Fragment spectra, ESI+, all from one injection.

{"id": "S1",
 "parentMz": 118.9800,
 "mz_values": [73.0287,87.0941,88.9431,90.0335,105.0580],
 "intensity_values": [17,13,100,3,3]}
Likely inorganic or metal-containing ion. A better scan would help confirm this. Confidence 0.78. RT 625 s.

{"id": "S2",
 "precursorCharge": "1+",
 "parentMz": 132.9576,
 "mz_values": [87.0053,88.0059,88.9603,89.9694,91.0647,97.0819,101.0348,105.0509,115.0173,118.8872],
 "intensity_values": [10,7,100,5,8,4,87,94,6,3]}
Likely inorganic or metal-containing ion. A better scan would help confirm this. Confidence 0.76. RT 625 s.

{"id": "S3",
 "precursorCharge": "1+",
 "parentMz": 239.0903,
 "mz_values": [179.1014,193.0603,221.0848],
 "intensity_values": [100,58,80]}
Best ion formula, uncertain: C12H15O5+. A better scan would help confirm this. Much of the strong signal is not assigned to this ion. RT 626 s.

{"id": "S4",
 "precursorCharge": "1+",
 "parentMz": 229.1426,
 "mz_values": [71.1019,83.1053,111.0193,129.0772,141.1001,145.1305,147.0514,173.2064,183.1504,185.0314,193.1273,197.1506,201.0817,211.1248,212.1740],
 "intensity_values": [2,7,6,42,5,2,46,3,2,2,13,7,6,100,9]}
Best ion formula, uncertain: C12H21O4+. A better scan would help confirm this. Much of the strong signal is not assigned to this ion. RT 626 s.

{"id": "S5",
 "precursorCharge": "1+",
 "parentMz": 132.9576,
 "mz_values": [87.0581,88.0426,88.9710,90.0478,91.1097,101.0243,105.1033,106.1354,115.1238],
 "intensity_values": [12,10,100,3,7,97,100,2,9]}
Likely inorganic or metal-containing ion. A better scan would help confirm this. Confidence 0.72. RT 626 s.

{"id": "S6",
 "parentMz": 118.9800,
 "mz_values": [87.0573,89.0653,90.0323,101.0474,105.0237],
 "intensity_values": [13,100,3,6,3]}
Likely inorganic or metal-containing ion. A better scan would help confirm this. Confidence 0.78. RT 626 s.

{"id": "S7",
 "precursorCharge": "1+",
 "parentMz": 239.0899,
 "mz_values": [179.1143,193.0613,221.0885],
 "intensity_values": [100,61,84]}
The ion is C12H15O5+. A better scan would help confirm this. Much of the strong signal is not assigned to this ion. RT 627 s.

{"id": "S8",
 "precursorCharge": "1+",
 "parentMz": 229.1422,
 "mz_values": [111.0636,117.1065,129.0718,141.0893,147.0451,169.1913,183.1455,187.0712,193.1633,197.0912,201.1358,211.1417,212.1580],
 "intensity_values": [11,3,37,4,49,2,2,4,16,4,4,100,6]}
Best ion formula, uncertain: C12H21O4+. A better scan would help confirm this. Much of the strong signal is not assigned to this ion. RT 627 s.

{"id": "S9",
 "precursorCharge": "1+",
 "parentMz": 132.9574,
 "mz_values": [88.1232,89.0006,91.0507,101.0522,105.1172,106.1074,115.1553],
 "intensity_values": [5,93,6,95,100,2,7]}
Likely inorganic or metal-containing ion. A better scan would help confirm this. Confidence 0.64. RT 627 s.

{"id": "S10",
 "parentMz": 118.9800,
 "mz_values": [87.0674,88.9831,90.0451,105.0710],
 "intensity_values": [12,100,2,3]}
Likely inorganic or metal-containing ion. A better scan would help confirm this. Confidence 0.78. RT 627 s.

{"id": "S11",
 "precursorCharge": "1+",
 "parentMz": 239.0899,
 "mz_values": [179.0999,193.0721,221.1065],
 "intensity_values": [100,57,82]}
Best ion formula, uncertain: C12H15O5+. A better scan would help confirm this. Much of the strong signal is not assigned to this ion. RT 628 s.

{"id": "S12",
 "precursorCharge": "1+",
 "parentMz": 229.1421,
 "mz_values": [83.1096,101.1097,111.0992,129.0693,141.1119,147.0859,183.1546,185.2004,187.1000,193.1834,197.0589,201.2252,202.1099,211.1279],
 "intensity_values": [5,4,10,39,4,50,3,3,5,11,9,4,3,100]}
Best ion formula, uncertain: C12H21O4+. A better scan would help confirm this. RT 628 s.

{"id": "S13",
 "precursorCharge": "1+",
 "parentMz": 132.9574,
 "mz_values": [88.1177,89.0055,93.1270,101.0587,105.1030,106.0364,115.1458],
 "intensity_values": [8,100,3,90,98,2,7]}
Likely inorganic or metal-containing ion. A better scan would help confirm this. Confidence 0.68. RT 628 s.

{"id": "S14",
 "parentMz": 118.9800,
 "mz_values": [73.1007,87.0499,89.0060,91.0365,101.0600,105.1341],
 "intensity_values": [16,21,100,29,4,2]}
Likely inorganic or metal-containing ion. A better scan would help confirm this. Confidence 0.78. RT 628 s.

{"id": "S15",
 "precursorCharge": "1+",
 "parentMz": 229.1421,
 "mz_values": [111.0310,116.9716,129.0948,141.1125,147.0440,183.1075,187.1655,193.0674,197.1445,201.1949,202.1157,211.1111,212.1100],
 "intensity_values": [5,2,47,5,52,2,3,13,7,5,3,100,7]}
Best ion formula, uncertain: C12H21O4+. A better scan would help confirm this. Much of the strong signal is not assigned to this ion. RT 629 s.

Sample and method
Species: Homo sapiens
Instrument: LTQ Orbitrap Velos (Thermo Scientific)
Material: maternal plasma
Project: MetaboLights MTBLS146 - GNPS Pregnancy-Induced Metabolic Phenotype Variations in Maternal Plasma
Keywords: Homo sapiens
